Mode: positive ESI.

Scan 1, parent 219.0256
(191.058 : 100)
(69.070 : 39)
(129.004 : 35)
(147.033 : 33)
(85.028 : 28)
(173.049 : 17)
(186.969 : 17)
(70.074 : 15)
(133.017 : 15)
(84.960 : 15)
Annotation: C6H12KO6+; most likely C6H12O6 as [M+K]+. No structure assigned. Much of the strong signal is not assigned to this ion. Retention 87 s.

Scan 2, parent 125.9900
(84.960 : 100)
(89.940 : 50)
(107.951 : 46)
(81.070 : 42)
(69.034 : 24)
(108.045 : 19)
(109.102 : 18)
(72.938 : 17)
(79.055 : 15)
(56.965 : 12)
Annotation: Reads as inorganic or metal-containing ion. A better scan would help confirm this. Retention 86 s.

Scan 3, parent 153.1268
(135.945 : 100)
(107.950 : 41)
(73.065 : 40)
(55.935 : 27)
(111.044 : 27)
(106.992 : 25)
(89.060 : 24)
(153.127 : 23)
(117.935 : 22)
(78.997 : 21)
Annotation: C10H17O+; most likely C10H16O as [M+H]+. No structure assigned. Much of the strong signal is not assigned to this ion. Retention 88 s.

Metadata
The study covers: Bacteria, Fungi
Acquired on: Q Exactive Plus
Material: building material coupon swab
Setting: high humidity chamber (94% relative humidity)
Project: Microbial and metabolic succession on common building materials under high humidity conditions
Tags: metabolomics, built environment
